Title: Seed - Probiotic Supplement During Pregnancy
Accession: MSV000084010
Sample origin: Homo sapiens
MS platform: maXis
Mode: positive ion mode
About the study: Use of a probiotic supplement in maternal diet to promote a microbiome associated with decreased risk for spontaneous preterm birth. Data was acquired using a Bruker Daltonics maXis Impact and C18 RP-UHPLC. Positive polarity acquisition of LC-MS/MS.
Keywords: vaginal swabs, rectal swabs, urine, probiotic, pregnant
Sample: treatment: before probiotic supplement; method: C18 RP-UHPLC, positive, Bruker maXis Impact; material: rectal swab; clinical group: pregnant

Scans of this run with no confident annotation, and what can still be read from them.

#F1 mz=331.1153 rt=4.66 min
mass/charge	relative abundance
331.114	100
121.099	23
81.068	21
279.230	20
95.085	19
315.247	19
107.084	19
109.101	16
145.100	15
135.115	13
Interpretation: Unassigned.

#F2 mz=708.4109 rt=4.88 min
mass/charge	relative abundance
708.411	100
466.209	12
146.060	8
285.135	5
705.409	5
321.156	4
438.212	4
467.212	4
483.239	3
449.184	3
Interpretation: Tentative formulas, best first: C41H58NO9+ 0.16; C33H62N3O11S+ 0.11.

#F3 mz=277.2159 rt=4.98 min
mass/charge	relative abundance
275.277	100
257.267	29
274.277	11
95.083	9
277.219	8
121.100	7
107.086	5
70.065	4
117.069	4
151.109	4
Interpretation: The ion is C18H29O2+. This scan alone may not settle the call. Some main peaks are unassigned, so the spectrum may be mixed.

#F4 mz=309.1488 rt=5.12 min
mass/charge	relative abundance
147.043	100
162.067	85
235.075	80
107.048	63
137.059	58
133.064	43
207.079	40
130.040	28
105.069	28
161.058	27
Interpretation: Best ion formula, uncertain: C20H21O3+.
Peak assignments: 105.069: C8H9+; 107.048: C7H7O+; 133.064: C9H9O+; 137.059: C8H9O2+; 147.043: C9H7O2+; 161.058: C10H9O2+; 207.079: C15H11O+; 235.075: C16H11O2+

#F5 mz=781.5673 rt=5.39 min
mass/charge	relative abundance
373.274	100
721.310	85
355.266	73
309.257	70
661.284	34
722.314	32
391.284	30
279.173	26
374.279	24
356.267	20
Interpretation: Best ion formula, uncertain: C48H77O8+.

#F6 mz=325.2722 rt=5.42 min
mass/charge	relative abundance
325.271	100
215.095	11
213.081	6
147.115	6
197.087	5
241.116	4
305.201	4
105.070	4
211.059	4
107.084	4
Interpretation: The ion is C18H38NaO3+. Another ion of the same compound would help confirm this.

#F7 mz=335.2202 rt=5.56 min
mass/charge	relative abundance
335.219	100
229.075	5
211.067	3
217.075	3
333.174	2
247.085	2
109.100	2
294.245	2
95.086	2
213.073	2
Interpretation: Best ion formula, uncertain: C20H31O4+. This scan alone may not settle the call.

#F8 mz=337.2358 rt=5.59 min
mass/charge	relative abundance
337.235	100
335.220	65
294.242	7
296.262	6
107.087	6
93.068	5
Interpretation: Tentative formulas, best first: C20H33O4+ 0.27.

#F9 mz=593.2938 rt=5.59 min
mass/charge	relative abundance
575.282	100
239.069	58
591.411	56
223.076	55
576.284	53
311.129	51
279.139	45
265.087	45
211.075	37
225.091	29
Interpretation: Precursor loses H2O to 575.282.

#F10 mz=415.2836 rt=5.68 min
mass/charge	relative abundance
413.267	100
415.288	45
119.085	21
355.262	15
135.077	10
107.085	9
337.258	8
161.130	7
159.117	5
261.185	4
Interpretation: The ion is C24H40NaO4+.

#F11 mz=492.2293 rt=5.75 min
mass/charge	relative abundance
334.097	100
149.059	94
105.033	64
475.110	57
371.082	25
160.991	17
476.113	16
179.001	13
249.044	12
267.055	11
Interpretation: Best ion formula, uncertain: C25H34NO9+. Another ion of the same compound would help confirm this. Some main peaks are unassigned, so the spectrum may be mixed.

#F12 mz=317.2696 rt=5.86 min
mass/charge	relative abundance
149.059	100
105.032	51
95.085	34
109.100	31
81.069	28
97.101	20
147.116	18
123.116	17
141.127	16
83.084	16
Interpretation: The ion is C18H37O4+. Class: Fatty Acyls.
Peak assignments: 81.069: C6H9+; 83.084: C6H11+; 95.085: C7H11+; 97.101: C7H13+; 109.100: C8H13+; 123.116: C9H15+; 141.127: C9H17O+; 147.116: C11H15+

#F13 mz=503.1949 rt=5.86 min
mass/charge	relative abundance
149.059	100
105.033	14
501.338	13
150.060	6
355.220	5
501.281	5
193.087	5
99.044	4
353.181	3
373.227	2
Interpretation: C26H31O10+; most likely C26H30O10 as [M+H]+. No structure assigned. This scan alone may not settle the call.
Peak assignments: 99.044: C5H7O2+; 105.033: C7H5O+; 149.059: C9H9O2+
Chance of each structure for C26H30O10 [M+H]+: O=C(CCC(=O)OCCOCCOC(=O)c1ccccc1)OCCOCCOC(=O)c1ccccc1 (in silico) 0.18; other 0.82

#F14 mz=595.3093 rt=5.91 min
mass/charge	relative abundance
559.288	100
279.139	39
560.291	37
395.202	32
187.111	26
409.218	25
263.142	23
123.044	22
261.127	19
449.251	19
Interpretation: Best ion formula, uncertain: C38H43O6+.
Peak assignments: 123.044: C7H7O2+; 187.111: C13H15O+; 261.127: C19H17O+; 263.142: C19H19O+; 279.139: C19H19O2+; 395.202: C28H27O2+; 409.218: C29H29O2+

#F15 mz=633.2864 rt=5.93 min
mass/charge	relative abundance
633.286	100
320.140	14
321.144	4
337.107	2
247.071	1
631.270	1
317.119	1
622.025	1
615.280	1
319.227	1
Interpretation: Tentative formulas, best first: C28H45N2O14+ 0.08.
